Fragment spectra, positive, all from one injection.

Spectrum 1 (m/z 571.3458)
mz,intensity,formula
60.0804,38,
86.0957,125,C5H12N+
87.0991,26,
104.1063,101,C5H14NO+
124.9991,64,
184.0726,999,
185.0758,202,
Interpretation: Best ion formula, uncertain: C27H53N2NaO7P+. Another ion of the same compound would help confirm this. Confidence 0.63. tR 13.0 min.

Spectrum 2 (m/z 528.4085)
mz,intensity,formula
67.0535,170,C5H7+
71.0722,80,
79.0534,108,C6H7+
81.0690,100,C6H9+
86.0955,999,
87.0989,289,
89.0588,170,C4H9O2+
91.0532,104,C7H7+
93.0689,110,C7H9+
95.0845,92,C7H11+
119.0845,77,C9H11+
124.9986,271,
133.0848,84,C6H13O3+
163.0143,178,
181.0246,191,
182.0283,80,
184.0717,91,
387.2872,434,
Interpretation: Best ion formula, uncertain: C26H58NO9+. The call may need more than this one scan. Confidence 0.72. tR 13.0 min.

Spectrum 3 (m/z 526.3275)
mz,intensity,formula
67.0538,45,C5H7+
69.0692,20,
71.0725,88,
79.0538,47,C6H7+
81.0694,33,
86.0959,999,C5H12N+
91.0537,59,C7H7+
93.0694,39,
95.0849,32,
105.0695,40,C8H9+
119.0848,44,C9H11+
124.9992,295,C2H6O4P+
133.1006,28,
163.0149,192,C5H8O4P+
181.0253,260,C5H10O5P+
184.0727,106,C5H15NO4P+
235.0351,29,
526.3276,849,precursor
Interpretation: A weak lead: LPC 20:4, C28H50NO7P, [M+H-H2O]+. Another ion of the same compound would help confirm this. Confidence 0.53. tR 13.0 min.

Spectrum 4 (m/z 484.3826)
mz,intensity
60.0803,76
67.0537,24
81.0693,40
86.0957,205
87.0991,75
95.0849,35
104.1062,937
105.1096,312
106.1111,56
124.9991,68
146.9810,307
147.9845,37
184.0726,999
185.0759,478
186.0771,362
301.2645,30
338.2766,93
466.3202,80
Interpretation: Small ions: 104.1062 C5H14NO+, 86.0957 C5H12N+, 60.0803 C3H10N+. Possible markers: 104.1062 (choline). tR 13.0 min.

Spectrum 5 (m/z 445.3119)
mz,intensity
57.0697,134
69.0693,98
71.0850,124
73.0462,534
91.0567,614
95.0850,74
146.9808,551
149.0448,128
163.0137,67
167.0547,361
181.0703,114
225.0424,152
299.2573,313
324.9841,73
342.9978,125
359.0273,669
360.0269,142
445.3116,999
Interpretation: Likely siloxane background ion. Confidence 0.95. tR 13.0 min.

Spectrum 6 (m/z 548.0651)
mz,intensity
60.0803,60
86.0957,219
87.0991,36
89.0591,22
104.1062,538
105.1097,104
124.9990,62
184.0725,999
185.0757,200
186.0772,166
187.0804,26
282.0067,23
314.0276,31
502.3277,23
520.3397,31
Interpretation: Tentative formulas, best first: C15H24N3O15P2+ (78% of fragment height). If right, neutral C15H23N3O15P2, [M+H]+. If C15H24N3O15P2+: fragment formulas: 184.0725 C5H15NO4P+, 124.9990 C2H6O4P+, 104.1062 C5H14NO+, 86.0957 C5H12N+, 60.0803 C3H10N+. tR 13.1 min.

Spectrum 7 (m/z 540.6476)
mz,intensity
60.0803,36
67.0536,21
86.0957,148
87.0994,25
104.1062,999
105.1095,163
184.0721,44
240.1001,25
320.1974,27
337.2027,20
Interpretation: Small ions: 104.1062 C5H14NO+, 86.0957 C5H12N+. Possible markers: 104.1062 (choline). tR 13.1 min.

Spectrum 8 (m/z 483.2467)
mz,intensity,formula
55.0539,34,C4H7+
67.0537,71,C5H7+
69.0693,51,C5H9+
81.0692,93,C6H9+
83.0849,39,C6H11+
93.0692,35,C7H9+
95.0847,81,C7H11+
104.1062,82,
107.0848,22,
109.1003,37,C8H13+
146.9808,792,C2H5NaO4P+
176.9915,36,C3H7NaO5P+
184.0723,109,C9H12O4+•
185.0756,29,
337.2723,223,C21H37O3+
359.2544,29,
439.2206,49,
483.2461,999,precursor
Interpretation: Best ion formula, uncertain: C23H41NaO7P+. Another ion of the same compound would help confirm this. Confidence 0.78. tR 13.1 min.

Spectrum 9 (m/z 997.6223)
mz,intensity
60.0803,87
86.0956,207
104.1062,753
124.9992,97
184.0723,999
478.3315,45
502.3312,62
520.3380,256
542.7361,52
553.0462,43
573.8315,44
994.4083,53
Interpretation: Small ions: 104.1062 C5H14NO+, 86.0956 C5H12N+, 60.0803 C3H10N+. Possible markers: 104.1062 (choline). tR 13.1 min.

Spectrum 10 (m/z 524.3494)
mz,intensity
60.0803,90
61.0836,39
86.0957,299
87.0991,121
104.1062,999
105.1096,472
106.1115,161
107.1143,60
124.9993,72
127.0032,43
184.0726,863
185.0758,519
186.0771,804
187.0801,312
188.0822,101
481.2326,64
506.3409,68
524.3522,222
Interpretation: Small ions: 104.1062 C5H14NO+, 86.0957 C5H12N+, 60.0803 C3H10N+. Possible markers: 104.1062 (choline). tR 13.1 min.

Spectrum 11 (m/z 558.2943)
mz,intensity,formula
71.0725,21,
86.0957,272,C5H12N+
89.0591,29,
104.1062,999,C5H14NO+
319.1929,33,
337.2045,26,
499.2192,121,C23H41KO7P+
558.2896,68,precursor
Interpretation: A weak lead: LPC 18:2, C26H50NO7P, [M+K]+. Confidence 0.58. tR 13.1 min.

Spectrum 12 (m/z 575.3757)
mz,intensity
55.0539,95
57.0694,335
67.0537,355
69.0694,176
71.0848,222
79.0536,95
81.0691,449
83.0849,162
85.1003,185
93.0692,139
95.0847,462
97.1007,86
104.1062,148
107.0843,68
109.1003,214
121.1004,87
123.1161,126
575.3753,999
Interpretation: Small ions: 123.1161 C9H15+, 121.1004 C9H13+, 109.1003 C8H13+, 107.0843 C8H11+, 104.1062 C5H14NO+, 97.1007 C7H13+, 95.0847 C7H11+, 93.0692 C7H9+, 85.1003 C6H13+, 83.0849 C6H11+, 81.0691 C6H9+, 79.0536 C6H7+, 71.0848 C5H11+, 69.0694 C5H9+, 67.0537 C5H7+, 57.0694 C4H9+, 55.0539 C4H7+. Possible markers: 104.1062 (choline). tR 13.1 min.

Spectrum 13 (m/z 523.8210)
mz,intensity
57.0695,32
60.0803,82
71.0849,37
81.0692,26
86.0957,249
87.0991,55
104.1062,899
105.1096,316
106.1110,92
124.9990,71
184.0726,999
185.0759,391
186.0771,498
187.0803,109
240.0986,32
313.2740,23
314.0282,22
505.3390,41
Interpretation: Small ions: 104.1062 C5H14NO+, 86.0957 C5H12N+, 60.0803 C3H10N+. Possible markers: 104.1062 (choline). tR 13.1 min.

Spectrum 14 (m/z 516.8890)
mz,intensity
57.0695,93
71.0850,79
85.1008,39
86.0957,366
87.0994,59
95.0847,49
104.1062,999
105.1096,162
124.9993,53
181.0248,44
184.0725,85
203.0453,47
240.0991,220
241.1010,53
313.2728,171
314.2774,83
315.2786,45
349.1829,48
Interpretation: Small ions: 104.1062 C5H14NO+, 86.0957 C5H12N+, 71.0850 C5H11+, 57.0695 C4H9+. Possible markers: 104.1062 (choline). tR 13.1 min.

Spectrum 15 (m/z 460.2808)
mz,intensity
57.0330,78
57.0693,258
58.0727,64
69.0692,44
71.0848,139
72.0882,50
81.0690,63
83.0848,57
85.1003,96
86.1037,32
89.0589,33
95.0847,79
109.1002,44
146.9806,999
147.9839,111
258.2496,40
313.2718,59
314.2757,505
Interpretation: Best ion formula, uncertain: C23H43NO6P+. Another ion of the same compound would help confirm this. tR 13.1 min.

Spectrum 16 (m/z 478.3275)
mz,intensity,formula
57.0696,78,C4H9+
62.0597,40,C2H8NO+
71.0725,76,
71.0851,59,C5H11+
81.0693,39,C6H9+
83.0850,29,
85.1007,39,C6H13+
86.0959,966,C5H12N+
95.0850,58,C7H11+
104.1064,120,C5H14NO+
124.9992,243,C2H6O4P+
163.0148,290,C5H8O4P+
181.0252,92,C5H10O5P+
184.0726,143,C5H15NO4P+
283.2626,33,
337.2725,121,
419.2539,175,C21H40O6P+
478.3268,999,precursor
Interpretation: A weak lead: LPC 16:0, C24H50NO7P, [M+H-H2O]+. Confidence 0.56. tR 13.1 min.

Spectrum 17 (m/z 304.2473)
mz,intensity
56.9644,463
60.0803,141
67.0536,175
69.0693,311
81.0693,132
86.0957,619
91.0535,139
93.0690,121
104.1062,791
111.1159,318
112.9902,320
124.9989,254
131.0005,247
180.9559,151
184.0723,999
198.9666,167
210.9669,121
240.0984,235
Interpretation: Small ions: 111.1159 C8H15+, 104.1062 C5H14NO+, 93.0690 C7H9+, 91.0535 C7H7+, 86.0957 C5H12N+, 81.0693 C6H9+, 69.0693 C5H9+, 67.0536 C5H7+, 60.0803 C3H10N+. Possible markers: 104.1062 (choline). tR 13.1 min.

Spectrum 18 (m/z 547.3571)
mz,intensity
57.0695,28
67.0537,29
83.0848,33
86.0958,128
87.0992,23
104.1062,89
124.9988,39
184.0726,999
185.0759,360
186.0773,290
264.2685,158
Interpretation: Best ion formula, uncertain: C28H53NO7P+. What was isolated is the M+1 isotope of that ion. Confidence 0.83. tR 13.1 min.

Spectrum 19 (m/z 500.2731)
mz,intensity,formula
60.0806,56,C3H10N+
86.0957,323,C5H12N+
87.0989,51,
104.1060,168,C5H14NO+
120.9652,74,
124.9984,49,
184.0723,999,
185.0754,540,
186.0767,905,
187.0796,331,
188.0811,132,
195.0020,54,C3H9NaO6P+
240.0985,129,
337.2733,136,
385.2039,131,
439.2212,75,
441.2338,77,C21H39NaO6P+
457.2311,348,
Interpretation: Composition C23H44NNaO7P+; not identified further. Likely class: Glycerophospholipids. Confidence 0.91. tR 13.1 min.

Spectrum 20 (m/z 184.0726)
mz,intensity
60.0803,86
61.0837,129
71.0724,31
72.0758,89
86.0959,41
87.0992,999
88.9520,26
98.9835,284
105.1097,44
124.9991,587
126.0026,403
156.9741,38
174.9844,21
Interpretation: Composition C5H15NO4P+; not identified further. Some main peaks are unassigned, so the spectrum may be mixed. tR 13.1 min.

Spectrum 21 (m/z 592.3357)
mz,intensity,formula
60.0802,27,
71.0722,22,
86.0956,193,C5H12N+
104.1060,999,C5H14NO+
146.9806,246,C2H5NaO4P+
197.2000,40,
198.1840,31,
387.2879,29,
409.2696,24,
533.2617,369,C27H43NaO7P+
592.3343,33,precursor
Interpretation: Probably LPC 22:5, C30H52NO7P, as [M+Na]+. Confidence 0.87. tR 13.1 min.

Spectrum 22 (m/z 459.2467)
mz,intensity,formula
57.0330,55,C3H5O+
57.0693,194,C4H9+
69.0692,30,
71.0848,142,C5H11+
81.0691,52,C6H9+
83.0846,47,C6H11+
85.1003,92,C6H13+
89.0588,22,
95.0846,65,C7H11+
97.1002,29,
109.1002,49,C8H13+
146.9806,999,C2H5NaO4P+
257.2460,35,
313.2723,532,C19H37O3+
459.2464,165,precursor
Interpretation: Best ion formula, uncertain: C21H41NaO7P+. Likely class: Glycerophospholipids. Confidence 0.59. tR 13.1 min.
Ranked candidates for C21H41O7P [M+Na]+: CCCCCCCCCCCCCCCC(=O)OCC(O)COP1(=O)OCCO1 (in silico), p=0.12; other, p=0.88

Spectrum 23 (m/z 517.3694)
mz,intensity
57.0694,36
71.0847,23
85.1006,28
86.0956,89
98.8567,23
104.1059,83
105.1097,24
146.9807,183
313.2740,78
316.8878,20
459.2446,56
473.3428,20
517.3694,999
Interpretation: Small ions: 104.1059 C5H14NO+, 86.0956 C5H12N+, 85.1006 C6H13+, 71.0847 C5H11+, 57.0694 C4H9+. Possible markers: 104.1059 (choline), 86.0956 (leucine or isoleucine immonium). tR 13.1 min.

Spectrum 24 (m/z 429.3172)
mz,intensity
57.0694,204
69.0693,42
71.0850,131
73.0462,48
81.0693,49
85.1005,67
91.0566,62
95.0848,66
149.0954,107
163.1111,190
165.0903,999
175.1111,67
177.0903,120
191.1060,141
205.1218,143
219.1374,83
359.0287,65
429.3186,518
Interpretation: Likely siloxane background ion. A better scan would help confirm this. Confidence 0.93. tR 13.1 min.

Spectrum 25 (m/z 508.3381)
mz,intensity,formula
55.0540,28,
60.0802,64,C3H10N+
67.0539,56,C5H7+
69.0693,31,
81.0691,64,C6H9+
86.0957,205,C5H12N+
87.0995,61,
95.0847,51,C7H11+
104.1062,813,C5H14NO+
105.1096,241,
124.9991,81,C2H6O4P+
146.9809,452,
147.9849,44,
184.0726,999,C5H15NO4P+
185.0758,293,
186.0771,246,
364.2914,54,
492.3316,45,
Interpretation: Probably LPC 17:1, C25H50NO7P, as [M+H]+. Confidence 0.74. tR 13.1 min.

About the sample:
Source: Homo sapiens
MS platform: Orbitrap Fusion Lumos
Extract: cold ethanol protein precipitation
Method: C18 HSS T3, positive mode
Material: plasma (NIST RM 8231 suite)
Group: suite 2 material B
Dataset: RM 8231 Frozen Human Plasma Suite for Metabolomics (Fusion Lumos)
